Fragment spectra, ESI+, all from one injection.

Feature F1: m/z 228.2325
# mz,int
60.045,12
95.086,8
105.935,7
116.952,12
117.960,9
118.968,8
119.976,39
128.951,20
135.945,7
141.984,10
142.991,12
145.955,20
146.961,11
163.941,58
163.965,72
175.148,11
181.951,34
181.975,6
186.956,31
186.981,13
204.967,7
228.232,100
Best ion formula, uncertain: C14H30NO+. The call may need more than this one scan. Much of the strong signal is not assigned to this ion. tR 2017 s.

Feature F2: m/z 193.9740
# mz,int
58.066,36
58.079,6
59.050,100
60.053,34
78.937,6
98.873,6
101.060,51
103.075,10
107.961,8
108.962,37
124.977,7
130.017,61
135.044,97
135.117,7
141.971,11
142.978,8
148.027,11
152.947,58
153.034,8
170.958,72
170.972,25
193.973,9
Unassigned. tR 2130 s.

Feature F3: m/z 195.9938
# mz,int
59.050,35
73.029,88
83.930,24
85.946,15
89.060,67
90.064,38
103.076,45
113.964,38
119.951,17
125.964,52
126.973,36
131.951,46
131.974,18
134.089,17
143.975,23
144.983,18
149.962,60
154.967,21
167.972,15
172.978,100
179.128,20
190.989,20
Likely inorganic or metal-containing ion. Confidence 0.80. tR 2190 s.

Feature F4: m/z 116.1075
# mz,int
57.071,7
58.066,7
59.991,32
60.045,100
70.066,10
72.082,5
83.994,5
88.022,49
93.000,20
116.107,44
Ion formula C6H14NO+; adduct and structure open. tR 2199 s.

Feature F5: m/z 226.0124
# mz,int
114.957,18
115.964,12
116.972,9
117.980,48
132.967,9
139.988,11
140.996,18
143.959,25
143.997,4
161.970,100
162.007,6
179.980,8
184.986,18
Likely inorganic or metal-containing ion. Confidence 0.80. tR 2029 s.

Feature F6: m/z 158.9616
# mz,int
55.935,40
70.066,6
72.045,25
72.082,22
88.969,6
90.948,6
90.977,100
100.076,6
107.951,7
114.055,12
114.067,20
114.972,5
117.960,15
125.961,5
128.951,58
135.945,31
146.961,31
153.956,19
Likely inorganic or metal-containing ion. Confidence 0.80. tR 2150 s.

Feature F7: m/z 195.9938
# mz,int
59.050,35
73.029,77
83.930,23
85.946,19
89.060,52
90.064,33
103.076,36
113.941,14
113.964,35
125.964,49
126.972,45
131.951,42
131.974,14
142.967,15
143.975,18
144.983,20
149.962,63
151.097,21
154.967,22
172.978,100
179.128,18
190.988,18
Likely inorganic or metal-containing ion. Confidence 0.80. tR 2119 s.

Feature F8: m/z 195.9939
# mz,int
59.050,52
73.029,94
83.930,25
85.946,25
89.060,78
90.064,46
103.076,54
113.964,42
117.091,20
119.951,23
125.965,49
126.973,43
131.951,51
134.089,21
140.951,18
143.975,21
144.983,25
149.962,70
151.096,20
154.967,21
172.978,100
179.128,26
Likely inorganic or metal-containing ion. Confidence 0.80. tR 2217 s.

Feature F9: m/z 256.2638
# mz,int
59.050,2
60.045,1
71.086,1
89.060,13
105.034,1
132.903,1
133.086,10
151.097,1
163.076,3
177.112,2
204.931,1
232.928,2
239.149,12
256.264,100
Best ion formula, uncertain: C16H34NO+. The call may need more than this one scan. tR 2215 s.

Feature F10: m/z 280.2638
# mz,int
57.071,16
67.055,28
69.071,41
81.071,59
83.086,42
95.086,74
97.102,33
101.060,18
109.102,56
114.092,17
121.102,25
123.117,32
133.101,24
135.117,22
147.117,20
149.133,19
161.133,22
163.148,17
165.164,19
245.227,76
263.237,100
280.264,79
Ion formula C18H34NO+; adduct and structure open. Class: Fatty Acyls. Confidence 1.00. tR 2068 s.
Peak assignments: 280.264 precursor | 263.237 C18H31O+ loss of NH3 | 245.227 C18H29+ loss of H2O + NH3 | 165.164 C12H21+ | 163.148 C12H19+ | 149.133 C11H17+ | 147.117 C11H15+ | 135.117 C10H15+ | 133.101 C10H13+ | 123.117 C9H15+ | 121.102 C9H13+ | 114.092 C6H12NO+ | 109.102 C8H13+ | 97.102 C7H13+ | 95.086 C7H11+ | 83.086 C6H11+ | 81.071 C6H9+ | 69.071 C5H9+ | 67.055 C5H7+ | 57.071 C4H9+

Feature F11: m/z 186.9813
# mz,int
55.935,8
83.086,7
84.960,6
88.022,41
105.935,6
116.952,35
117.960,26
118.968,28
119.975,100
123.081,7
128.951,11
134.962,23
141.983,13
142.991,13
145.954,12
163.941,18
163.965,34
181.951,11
Likely inorganic or metal-containing ion. Confidence 0.80. tR 2094 s.

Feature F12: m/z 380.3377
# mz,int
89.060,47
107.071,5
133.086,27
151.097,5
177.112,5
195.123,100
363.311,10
Tentatively 3,6,9,12-Tetraoxatetracosan-1-ol, CCCCCCCCCCCCOCCOCCOCCOCCO or a related isomer (C20H42O5, [M+NH4]+). Class: Organooxygen compounds. Confidence 0.69. tR 1934 s.
Possible structures for C20H42O5 [M+NH4]+ (probability): 3,6,9,12-Tetraoxatetracosan-1-ol, CCCCCCCCCCCCOCCOCCOCCOCCO, p=0.69 | 2-[2-[2-(2-dodecan-2-yloxyethoxy)ethoxy]ethoxy]ethanol, CCCCCCCCCCC(C)OCCOCCOCCOCCO, p=0.09 | 2-[2-[2-(2-dodecan-3-yloxyethoxy)ethoxy]ethoxy]ethanol, CCCCCCCCCC(CC)OCCOCCOCCOCCO, p=0.06 | none of these, p=0.16
Peak assignments: 363.311 C20H43O5+ loss of NH3 | 195.123 C8H19O5+ | 151.097 C6H15O4+ | 107.071 C4H11O3+

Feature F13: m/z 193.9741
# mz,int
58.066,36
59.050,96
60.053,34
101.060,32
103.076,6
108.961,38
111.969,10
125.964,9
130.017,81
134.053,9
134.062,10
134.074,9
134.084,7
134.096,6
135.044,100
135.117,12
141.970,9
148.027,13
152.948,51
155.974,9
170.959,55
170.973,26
No confident match or formula. tR 1978 s.

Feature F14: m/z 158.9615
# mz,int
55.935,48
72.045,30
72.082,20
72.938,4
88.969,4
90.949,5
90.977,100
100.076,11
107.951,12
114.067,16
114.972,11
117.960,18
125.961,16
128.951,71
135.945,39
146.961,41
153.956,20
Likely inorganic or metal-containing ion. Confidence 0.80. tR 2067 s.

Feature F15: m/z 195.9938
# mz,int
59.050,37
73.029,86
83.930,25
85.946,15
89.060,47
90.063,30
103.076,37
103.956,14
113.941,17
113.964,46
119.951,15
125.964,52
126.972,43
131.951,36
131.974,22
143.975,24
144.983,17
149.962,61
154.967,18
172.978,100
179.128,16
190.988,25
Likely inorganic or metal-containing ion. Confidence 0.80. tR 2047 s.

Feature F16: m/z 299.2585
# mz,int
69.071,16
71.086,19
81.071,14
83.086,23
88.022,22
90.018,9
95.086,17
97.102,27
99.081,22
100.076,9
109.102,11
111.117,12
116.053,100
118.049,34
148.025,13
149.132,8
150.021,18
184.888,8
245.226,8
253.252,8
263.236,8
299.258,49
Ion formula C18H35O3+; adduct and structure open. tR 1981 s.

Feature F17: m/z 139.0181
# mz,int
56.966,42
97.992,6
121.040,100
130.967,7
Likely calcium adduct ion: CaC4H7N2O+. Confidence 0.92. tR 2223 s.

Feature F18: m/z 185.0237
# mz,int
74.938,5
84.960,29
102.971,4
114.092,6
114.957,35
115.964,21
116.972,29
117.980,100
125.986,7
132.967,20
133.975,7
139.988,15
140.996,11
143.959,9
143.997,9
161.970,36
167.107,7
Likely inorganic or metal-containing ion. Confidence 0.80. tR 2163 s.

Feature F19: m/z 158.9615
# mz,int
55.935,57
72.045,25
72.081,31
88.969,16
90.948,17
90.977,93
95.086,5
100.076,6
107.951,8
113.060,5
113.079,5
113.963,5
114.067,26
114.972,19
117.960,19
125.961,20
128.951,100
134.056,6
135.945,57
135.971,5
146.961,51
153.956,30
Likely inorganic or metal-containing ion. Confidence 0.80. tR 2093 s.

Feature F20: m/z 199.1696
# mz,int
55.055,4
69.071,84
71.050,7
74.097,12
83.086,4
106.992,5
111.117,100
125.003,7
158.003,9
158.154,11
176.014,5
C12H23O2+; most likely C12H22O2 as [M+H]+. No structure assigned. Confidence 0.86. tR 1987 s.
Peak assignments: 111.117 C8H15+ loss of C4H8O2 | 83.086 C6H11+ | 71.050 C4H7O+ | 69.071 C5H9+ | 55.055 C4H7+

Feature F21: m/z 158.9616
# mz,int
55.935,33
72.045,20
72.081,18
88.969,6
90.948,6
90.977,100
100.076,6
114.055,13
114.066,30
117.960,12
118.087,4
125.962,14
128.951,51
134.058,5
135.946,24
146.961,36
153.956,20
Likely inorganic or metal-containing ion. Confidence 0.80. tR 2200 s.

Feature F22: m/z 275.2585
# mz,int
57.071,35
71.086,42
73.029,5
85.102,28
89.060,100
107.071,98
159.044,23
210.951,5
Likely 2-(2-dodecoxyethoxy)ethanol, CCCCCCCCCCCCOCCOCCO or a close isomer (C16H34O3, [M+H]+). Confidence 0.76. tR 1996 s.
Possible structures for C16H34O3 [M+H]+ (probability): 2-(2-dodecoxyethoxy)ethanol, CCCCCCCCCCCCOCCOCCO, p=0.76 | none of these, p=0.24
Peak assignments: 107.071 C4H11O3+ | 85.102 C6H13+ | 73.029 C3H5O2+ | 71.086 C5H11+ | 57.071 C4H9+

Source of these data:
Source: Piper methysticum
Instrument: Q Exactive
Study design: Leaf and stem tissues of five Piper species were profiled by untargeted mass spectrometry to chemotype them. Two cultivars of Piper methysticum are included. The design compares plant organs and species.
Strain: Issa
Material: stem
Project: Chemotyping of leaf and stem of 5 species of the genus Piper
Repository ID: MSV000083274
